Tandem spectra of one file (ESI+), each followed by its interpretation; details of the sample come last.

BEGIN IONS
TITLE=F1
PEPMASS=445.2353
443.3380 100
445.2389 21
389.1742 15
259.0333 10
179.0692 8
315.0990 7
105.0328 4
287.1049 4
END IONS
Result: Tentative composition C20H39NaO7P+. This ion alone may not settle the call. Some main peaks are unassigned, so the spectrum may be mixed. Retention 621 s.

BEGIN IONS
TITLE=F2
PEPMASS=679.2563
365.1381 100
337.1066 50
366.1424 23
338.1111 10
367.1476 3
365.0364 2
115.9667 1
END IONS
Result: Formula candidates: C33H43O15+, score 0.43; C31H44NaO15+, score 0.17; C26H48O18P+, score 0.15. Retention 623 s.

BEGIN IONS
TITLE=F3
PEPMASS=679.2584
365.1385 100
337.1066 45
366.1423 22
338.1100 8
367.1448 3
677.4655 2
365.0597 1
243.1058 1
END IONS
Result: Formula candidates: C33H43O15+, score 0.58. Top candidate: [M+H]+ of C33H42O15. If C33H43O15+: main product ions: 365.1385 C22H21O5+, 337.1066 C20H17O5+. Retention 625 s.

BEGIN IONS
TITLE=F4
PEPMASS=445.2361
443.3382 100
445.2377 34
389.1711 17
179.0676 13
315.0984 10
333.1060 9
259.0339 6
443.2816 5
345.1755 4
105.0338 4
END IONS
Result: Tentative composition C20H39NaO7P+. Retention 626 s.

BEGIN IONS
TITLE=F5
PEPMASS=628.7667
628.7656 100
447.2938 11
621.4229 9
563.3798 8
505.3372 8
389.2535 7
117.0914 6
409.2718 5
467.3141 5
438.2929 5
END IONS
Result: Small ions: 117.0914 C6H13O2+. Retention 642 s.

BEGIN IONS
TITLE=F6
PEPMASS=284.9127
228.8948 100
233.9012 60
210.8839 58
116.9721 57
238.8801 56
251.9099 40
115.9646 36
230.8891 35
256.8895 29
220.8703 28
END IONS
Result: Likely inorganic or metal-containing ion. Retention 642 s.

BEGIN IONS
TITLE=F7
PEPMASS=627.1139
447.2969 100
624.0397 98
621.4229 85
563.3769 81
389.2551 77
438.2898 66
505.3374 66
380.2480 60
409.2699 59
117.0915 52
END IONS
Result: Small ions: 117.0915 C6H13O2+. Retention 645 s.

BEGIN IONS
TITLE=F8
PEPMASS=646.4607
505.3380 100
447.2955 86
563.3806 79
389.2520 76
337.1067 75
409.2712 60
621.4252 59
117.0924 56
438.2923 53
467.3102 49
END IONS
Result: Unknown. Retention 653 s.

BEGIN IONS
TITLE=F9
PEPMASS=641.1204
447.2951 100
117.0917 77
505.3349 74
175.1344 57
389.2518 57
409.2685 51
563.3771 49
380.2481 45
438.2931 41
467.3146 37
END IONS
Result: Small ions: 117.0917 C6H13O2+. Retention 655 s.

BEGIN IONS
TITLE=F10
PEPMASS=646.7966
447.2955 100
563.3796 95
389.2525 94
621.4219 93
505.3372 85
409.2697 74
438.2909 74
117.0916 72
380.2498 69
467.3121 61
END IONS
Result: Small ions: 117.0916 C6H13O2+. Retention 658 s.

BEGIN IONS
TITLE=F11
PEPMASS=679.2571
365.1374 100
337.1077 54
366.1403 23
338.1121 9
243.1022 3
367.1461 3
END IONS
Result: Formula candidates: C33H43O15+, score 0.41; C31H44NaO15+, score 0.11. Retention 664 s.

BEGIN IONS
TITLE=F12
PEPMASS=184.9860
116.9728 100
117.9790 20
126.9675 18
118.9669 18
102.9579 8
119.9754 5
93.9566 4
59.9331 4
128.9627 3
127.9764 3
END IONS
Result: Likely inorganic or metal-containing ion. Retention 666 s.

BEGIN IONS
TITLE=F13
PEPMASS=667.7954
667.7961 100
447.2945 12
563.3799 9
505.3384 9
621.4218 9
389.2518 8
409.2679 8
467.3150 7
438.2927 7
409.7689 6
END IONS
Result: Unassigned. Retention 669 s.

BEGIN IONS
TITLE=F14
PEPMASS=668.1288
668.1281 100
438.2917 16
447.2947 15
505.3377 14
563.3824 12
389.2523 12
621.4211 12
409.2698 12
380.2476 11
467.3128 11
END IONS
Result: Unassigned. Retention 673 s.

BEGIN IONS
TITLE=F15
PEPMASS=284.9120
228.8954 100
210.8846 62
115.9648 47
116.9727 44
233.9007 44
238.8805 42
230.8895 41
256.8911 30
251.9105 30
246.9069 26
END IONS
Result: Likely inorganic or metal-containing ion. Retention 676 s.

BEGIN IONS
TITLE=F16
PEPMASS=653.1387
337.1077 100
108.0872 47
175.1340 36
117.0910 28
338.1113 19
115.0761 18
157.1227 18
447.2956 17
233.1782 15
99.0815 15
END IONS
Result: Small ions: 157.1227 C9H17O2+, 115.0761 C6H11O2+, 99.0815 C6H11O+. Retention 678 s.

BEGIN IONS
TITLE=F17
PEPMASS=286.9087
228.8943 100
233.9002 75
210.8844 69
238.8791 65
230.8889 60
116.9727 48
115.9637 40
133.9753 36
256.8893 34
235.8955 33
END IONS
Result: Likely inorganic or metal-containing ion. Retention 688 s.

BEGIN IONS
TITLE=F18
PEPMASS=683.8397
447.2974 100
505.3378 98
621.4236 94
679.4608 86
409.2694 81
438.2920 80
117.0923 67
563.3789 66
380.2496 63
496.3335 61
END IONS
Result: Unknown. Retention 689 s.

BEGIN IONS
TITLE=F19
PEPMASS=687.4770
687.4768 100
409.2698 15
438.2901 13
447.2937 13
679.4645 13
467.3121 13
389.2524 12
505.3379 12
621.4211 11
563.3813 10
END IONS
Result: No confident match or formula. Retention 692 s.

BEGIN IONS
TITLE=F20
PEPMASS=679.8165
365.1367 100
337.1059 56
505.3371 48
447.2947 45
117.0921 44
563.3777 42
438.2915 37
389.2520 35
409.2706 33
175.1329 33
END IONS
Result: Small ions: 117.0921 C6H13O2+. Retention 693 s.

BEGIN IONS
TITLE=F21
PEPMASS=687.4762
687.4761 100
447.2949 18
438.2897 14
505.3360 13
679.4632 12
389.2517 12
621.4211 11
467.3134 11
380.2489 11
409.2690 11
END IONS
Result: No annotation. Retention 694 s.

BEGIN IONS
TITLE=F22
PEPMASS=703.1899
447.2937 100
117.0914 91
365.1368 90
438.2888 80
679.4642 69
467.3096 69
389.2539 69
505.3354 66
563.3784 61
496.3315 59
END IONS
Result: Small ions: 117.0914 C6H13O2+. Retention 708 s.

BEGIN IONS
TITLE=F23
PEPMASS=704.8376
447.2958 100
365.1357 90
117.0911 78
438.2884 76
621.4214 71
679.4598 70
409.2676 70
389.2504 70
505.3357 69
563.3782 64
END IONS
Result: Unknown. Retention 711 s.

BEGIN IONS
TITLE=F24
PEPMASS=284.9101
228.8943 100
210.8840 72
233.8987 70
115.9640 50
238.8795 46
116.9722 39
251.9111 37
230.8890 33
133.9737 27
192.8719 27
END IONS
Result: Likely inorganic or metal-containing ion. Retention 712 s.

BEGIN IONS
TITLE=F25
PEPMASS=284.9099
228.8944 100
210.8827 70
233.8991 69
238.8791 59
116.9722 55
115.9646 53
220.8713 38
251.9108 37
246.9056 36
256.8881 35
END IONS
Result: Likely inorganic or metal-containing ion. Retention 714 s.

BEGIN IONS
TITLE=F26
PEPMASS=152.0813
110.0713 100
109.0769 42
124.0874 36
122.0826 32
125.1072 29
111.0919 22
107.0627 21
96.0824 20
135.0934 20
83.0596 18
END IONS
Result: Likely formula C7H9N3O ([M+H]+, ion C7H10N3O+). Retention 727 s.

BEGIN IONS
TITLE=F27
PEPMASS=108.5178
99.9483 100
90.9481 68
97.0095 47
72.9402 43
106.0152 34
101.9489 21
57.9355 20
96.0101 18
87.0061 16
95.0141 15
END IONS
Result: Likely inorganic or metal-containing ion. A better scan would help confirm this. Retention 735 s.

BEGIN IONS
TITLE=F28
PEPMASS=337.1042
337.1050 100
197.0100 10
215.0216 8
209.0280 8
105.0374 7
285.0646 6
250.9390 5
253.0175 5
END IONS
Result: Tentative composition C18H18NaO5+. A better scan would help confirm this. Retention 739 s.

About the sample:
Organism or sample type: Homo sapiens
Instrument: maXis
Preparation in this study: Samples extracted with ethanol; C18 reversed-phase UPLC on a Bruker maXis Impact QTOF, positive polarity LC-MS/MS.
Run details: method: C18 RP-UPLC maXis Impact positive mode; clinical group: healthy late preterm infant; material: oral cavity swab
